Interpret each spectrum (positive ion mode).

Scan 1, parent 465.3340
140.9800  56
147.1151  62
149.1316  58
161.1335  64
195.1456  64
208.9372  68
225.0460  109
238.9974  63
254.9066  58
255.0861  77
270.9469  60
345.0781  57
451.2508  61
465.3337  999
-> Best ion formula, uncertain: C29H46NaO3+. This scan alone may not settle the call. Elutes at 7.7 min.

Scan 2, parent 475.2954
181.0488  86
184.8713  71
235.1291  66
251.0461  631 = C12H12O4P+
307.1078  999 = C16H20O4P+
308.1129  162
313.7453  68
363.1674  515
364.1750  186
365.1820  65
391.7381  77
419.2393  89
450.8898  67
473.2543  96
-> C28H44O4P+; most likely C28H43O4P as [M+H]+. No structure assigned. This scan alone may not settle the call. Estimated probability 0.82. Elutes at 8.0 min.
Candidates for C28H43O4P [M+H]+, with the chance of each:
  0.30 bis(2,4-ditert-butylphenyl) hydrogen phosphate, CC(C)(C)c1ccc(OP(=O)(O)Oc2ccc(C(C)(C)C)cc2C(C)(C)C)c(C(C)(C)C)c1
  0.06 bis(2,6-ditert-butylphenyl) hydrogen phosphate, CC(C)(C)c1cccc(C(C)(C)C)c1OP(=O)(O)Oc1c(C(C)(C)C)cccc1C(C)(C)C
  0.03 CC(C)(C)CC(C)(C)c1ccc(OP(=O)(O)Oc2ccc(C(C)(C)CC(C)(C)C)cc2)cc1
  0.03 bis(3,5-ditert-butylphenyl) hydrogen phosphate, CC(C)(C)c1cc(OP(=O)(O)Oc2cc(C(C)(C)C)cc(C(C)(C)C)c2)cc(C(C)(C)C)c1
  0.58 something else

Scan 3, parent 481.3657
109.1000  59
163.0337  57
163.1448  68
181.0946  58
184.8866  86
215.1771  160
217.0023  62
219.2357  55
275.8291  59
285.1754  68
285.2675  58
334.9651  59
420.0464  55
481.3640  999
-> Ion formula C30H50NaO3+; adduct and structure open. This scan alone may not settle the call. Elutes at 7.3 min.

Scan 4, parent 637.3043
147.1157  50 = C11H15+
239.0453  88 = C11H12O4P+
337.0207  386
338.0245  53
393.0836  302 = C15H23O8P2+
394.0868  40
469.1120  91
525.1782  306 = C25H35O8P2+
526.1810  214
581.2423  999 = C29H43O8P2+ (C4H8 lost)
582.2454  430
583.2451  103
637.3027  225 = C33H51O8P2+ precursor
-> Best ion formula, uncertain: C33H51O8P2+. Estimated probability 0.58. Elutes at 8.1 min.
Candidates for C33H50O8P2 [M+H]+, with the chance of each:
  0.47 CC(C)(C)c1ccc(OP2(=O)OCC3(CO2)COP(=O)(Oc2ccc(C(C)(C)C)cc2C(C)(C)C)OC3)c(C(C)(C)C)c1
  0.53 something else

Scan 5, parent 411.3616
109.1017  503 = C8H13+
119.0850  516 = C9H11+
133.0971  373
135.1138  335
147.1152  411
149.1313  523 = C11H17+
161.1310  518 = C12H17+
163.1470  349 = C12H19+
175.1477  999 = C13H19+
177.1623  604 = C13H21+
189.1618  486
191.1781  563 = C14H23+
201.1618  436
203.1779  612 = C15H23+
-> Ion formula C29H47O+; adduct and structure open. This scan alone may not settle the call. Estimated probability 0.98. Elutes at 8.1 min.

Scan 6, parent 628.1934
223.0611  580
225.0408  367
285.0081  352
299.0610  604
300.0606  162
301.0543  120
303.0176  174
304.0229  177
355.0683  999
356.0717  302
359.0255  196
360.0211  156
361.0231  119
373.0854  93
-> Likely siloxane background ion. This scan alone may not settle the call. Estimated probability 0.93. Elutes at 8.8 min.

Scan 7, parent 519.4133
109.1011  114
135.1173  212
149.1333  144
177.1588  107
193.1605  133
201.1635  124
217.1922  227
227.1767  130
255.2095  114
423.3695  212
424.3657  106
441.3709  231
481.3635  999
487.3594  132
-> Low-mass fragments fit 135.1173 C10H15+, 109.1011 C8H13+. No confident formula. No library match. Elutes at 7.3 min.

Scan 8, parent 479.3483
133.0995  121
137.1342  90
147.1150  174
161.1289  124
175.1499  114
187.1477  141 = C14H19+
201.1615  242
213.1635  116 = C16H21+
217.1910  80
219.1748  239 = C15H23O+
245.1895  169 = C17H25O+
421.3434  129
439.3488  80
479.3482  999 = C30H48NaO3+ precursor
-> Best ion formula, uncertain: C30H48NaO3+. Estimated probability 0.54. Elutes at 7.4 min.

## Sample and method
Source: Mus musculus
Instrument: impact
Extract: methanol-water (1:1)
Material: caecum tissue
Health: colorectal cancer
Method: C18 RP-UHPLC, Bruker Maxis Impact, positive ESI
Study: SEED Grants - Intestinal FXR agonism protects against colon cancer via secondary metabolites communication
Tags: SEED Grants, Mouse, GNPS, Metabolomics
MassIVE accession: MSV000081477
